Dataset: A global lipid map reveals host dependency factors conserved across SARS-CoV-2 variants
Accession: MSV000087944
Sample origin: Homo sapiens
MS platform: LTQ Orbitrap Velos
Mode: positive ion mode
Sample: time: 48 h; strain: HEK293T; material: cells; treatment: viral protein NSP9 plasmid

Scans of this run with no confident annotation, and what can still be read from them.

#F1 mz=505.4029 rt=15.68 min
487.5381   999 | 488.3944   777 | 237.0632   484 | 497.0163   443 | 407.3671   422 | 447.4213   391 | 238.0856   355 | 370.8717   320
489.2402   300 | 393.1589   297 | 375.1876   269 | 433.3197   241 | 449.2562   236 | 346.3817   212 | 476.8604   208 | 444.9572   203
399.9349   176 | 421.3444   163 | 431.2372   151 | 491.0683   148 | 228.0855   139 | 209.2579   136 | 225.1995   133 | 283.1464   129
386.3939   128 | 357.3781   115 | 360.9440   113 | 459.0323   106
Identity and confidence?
Tentative composition C30H53N2O4+. This scan alone may not settle the call. Much of the strong signal is not assigned to this ion.

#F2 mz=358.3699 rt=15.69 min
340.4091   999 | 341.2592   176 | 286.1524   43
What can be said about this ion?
Tentative composition C22H48NO2+.

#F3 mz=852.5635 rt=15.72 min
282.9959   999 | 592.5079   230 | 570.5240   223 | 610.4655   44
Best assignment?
Tentative composition C43H83NO13P+. This scan alone may not settle the call.

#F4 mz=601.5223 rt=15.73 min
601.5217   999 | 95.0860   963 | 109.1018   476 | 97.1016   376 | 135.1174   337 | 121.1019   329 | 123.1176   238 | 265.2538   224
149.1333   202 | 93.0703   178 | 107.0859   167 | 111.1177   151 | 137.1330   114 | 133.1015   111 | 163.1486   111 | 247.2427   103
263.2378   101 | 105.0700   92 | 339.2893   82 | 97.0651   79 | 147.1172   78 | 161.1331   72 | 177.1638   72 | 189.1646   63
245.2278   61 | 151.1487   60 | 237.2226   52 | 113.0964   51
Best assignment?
Ion C39H69O4+, likely [M+H-H2O]+ of C39H70O5; structure open. Estimated probability 0.82.
Peak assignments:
601.5217 C39H69O4+ precursor
265.2538 C18H33O+
263.2378 C18H31O+
247.2427 C18H31+
245.2278 C18H29+
237.2226 C16H29O+
189.1646 C14H21+
177.1638 C13H21+
163.1486 C12H19+
161.1331 C12H17+
151.1487 C11H19+
149.1333 C11H17+
147.1172 C11H15+
137.1330 C10H17+
135.1174 C10H15+
133.1015 C10H13+
123.1176 C9H15+
121.1019 C9H13+
113.0964 C7H13O+
111.1177 C8H15+
109.1018 C8H13+
107.0859 C8H11+
105.0700 C8H9+
97.1016 C7H13+
97.0651 C6H9O+
95.0860 C7H11+
93.0703 C7H9+

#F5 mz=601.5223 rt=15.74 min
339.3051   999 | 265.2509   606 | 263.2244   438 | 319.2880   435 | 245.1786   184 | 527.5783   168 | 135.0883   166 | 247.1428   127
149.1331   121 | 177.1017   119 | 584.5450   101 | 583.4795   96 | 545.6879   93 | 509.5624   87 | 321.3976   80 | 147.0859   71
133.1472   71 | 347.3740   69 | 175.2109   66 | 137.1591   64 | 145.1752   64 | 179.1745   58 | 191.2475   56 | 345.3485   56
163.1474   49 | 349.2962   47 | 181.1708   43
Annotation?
Tentative composition C39H69O4+.

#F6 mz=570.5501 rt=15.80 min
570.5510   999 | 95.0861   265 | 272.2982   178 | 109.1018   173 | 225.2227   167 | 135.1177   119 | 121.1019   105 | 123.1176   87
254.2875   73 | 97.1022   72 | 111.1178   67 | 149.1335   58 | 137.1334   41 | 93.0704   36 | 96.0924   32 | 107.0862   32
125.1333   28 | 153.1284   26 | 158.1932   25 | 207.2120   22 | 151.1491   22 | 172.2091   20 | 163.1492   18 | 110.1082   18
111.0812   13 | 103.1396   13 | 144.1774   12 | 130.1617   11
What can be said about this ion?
By mass alone: 163.1492 C12H19+, 153.1284 C10H17O+, 151.1491 C11H19+, 149.1335 C11H17+, 137.1334 C10H17+, 135.1177 C10H15+, 125.1333 C9H17+, 123.1176 C9H15+, 121.1019 C9H13+, 111.1178 C8H15+, 111.0812 C7H11O+, 109.1018 C8H13+, 107.0862 C8H11+, 97.1022 C7H13+, 95.0861 C7H11+, 93.0704 C7H9+.

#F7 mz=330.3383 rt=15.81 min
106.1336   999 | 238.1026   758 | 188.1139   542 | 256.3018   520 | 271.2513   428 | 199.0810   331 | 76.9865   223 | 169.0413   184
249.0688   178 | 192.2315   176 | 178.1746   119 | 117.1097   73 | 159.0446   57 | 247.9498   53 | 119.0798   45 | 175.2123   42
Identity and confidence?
Ion formula C20H44NO2+; adduct and structure open. Much of the strong signal is not assigned to this ion.

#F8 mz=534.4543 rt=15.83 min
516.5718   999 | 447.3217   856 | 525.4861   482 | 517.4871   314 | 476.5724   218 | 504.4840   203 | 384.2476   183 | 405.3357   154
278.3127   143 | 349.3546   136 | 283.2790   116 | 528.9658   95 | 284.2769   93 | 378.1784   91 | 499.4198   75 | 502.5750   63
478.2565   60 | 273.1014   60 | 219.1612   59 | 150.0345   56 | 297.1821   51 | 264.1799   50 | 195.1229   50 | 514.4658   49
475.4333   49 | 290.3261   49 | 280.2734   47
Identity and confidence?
Tentative composition C33H60NO4+. Much of the strong signal is not assigned to this ion.

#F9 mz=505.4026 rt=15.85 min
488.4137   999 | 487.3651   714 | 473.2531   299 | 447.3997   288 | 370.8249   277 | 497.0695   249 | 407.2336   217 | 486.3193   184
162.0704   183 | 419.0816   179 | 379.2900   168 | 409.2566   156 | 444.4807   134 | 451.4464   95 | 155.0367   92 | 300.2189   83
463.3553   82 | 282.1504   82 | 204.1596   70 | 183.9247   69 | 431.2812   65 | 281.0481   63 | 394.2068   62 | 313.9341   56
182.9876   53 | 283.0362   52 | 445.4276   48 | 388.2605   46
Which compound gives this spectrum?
Tentative composition C30H53N2O4+. This scan alone may not settle the call. Much of the strong signal is not assigned to this ion.

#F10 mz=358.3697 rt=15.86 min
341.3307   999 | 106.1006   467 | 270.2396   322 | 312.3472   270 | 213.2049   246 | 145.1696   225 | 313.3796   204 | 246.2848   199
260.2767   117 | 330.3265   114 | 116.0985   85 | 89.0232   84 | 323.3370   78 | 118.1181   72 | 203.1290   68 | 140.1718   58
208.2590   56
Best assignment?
Ion formula C22H48NO2+; adduct and structure open.

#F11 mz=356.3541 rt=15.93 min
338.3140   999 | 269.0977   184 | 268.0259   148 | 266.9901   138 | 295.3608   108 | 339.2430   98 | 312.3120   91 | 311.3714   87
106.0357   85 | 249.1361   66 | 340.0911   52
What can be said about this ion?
Ion formula C22H46NO2+; adduct and structure open. Much of the strong signal is not assigned to this ion.

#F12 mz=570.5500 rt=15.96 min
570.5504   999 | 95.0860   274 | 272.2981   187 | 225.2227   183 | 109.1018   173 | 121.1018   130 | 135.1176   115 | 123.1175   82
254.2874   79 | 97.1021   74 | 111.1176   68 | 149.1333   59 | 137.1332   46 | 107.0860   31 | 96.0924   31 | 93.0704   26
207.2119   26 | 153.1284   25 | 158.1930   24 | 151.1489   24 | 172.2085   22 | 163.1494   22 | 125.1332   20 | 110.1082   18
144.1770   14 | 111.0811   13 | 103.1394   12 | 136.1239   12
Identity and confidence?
By mass alone: 163.1494 C12H19+, 153.1284 C10H17O+, 151.1489 C11H19+, 149.1333 C11H17+, 137.1332 C10H17+, 135.1176 C10H15+, 125.1332 C9H17+, 123.1175 C9H15+, 121.1018 C9H13+, 111.1176 C8H15+, 109.1018 C8H13+, 107.0860 C8H11+, 97.1021 C7H13+, 95.0860 C7H11+, 93.0704 C7H9+.

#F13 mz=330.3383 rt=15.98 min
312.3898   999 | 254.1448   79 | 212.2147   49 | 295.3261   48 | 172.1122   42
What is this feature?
Tentative composition C20H44NO2+. Much of the strong signal is not assigned to this ion.

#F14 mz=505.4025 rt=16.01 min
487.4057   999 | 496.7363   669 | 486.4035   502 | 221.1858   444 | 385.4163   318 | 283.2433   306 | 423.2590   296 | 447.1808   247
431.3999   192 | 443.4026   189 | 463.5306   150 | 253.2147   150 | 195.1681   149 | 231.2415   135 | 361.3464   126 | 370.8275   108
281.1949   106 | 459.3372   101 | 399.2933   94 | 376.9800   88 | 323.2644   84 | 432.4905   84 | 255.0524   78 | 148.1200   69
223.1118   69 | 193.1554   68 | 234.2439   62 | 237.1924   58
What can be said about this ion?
Tentative composition C30H53N2O4+. This scan alone may not settle the call. Much of the strong signal is not assigned to this ion.

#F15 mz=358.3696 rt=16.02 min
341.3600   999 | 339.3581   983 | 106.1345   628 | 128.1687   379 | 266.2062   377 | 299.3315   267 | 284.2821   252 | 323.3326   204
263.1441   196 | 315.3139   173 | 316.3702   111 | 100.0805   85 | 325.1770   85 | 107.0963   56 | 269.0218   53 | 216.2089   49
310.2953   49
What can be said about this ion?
Ion formula C22H48NO2+; adduct and structure open.

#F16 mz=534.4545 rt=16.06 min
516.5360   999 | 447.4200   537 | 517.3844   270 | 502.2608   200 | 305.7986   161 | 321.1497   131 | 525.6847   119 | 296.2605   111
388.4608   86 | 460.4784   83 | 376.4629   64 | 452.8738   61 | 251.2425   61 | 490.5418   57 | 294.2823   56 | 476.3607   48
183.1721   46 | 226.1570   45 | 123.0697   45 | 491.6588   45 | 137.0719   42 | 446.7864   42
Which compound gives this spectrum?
Tentative composition C33H60NO4+. Much of the strong signal is not assigned to this ion.

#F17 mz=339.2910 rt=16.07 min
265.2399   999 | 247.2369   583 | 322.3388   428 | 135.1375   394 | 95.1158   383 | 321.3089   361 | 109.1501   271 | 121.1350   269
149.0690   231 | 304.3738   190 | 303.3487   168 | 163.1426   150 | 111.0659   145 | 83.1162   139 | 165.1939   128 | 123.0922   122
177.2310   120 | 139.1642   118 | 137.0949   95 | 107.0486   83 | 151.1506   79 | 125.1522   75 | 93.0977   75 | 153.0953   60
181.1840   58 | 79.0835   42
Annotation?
Tentative composition C21H39O3+. This scan alone may not settle the call. Much of the strong signal is not assigned to this ion.

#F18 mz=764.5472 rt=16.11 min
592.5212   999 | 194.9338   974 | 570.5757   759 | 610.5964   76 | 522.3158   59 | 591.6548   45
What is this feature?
Tentative composition C40H79NO10P+. This scan alone may not settle the call. Estimated probability 0.71.
Peak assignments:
194.9338 C3O8P+

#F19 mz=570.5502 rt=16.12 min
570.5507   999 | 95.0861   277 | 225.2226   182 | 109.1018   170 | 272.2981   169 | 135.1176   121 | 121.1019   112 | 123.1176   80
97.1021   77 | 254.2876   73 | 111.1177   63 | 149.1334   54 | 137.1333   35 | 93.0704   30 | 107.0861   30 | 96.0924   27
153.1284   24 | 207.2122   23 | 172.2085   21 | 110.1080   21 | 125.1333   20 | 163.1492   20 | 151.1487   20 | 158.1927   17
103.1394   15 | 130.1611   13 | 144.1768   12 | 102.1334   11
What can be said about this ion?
By mass alone: 163.1492 C12H19+, 153.1284 C10H17O+, 151.1487 C11H19+, 149.1334 C11H17+, 137.1333 C10H17+, 135.1176 C10H15+, 125.1333 C9H17+, 123.1176 C9H15+, 121.1019 C9H13+, 111.1177 C8H15+, 109.1018 C8H13+, 107.0861 C8H11+, 97.1021 C7H13+, 95.0861 C7H11+, 93.0704 C7H9+.
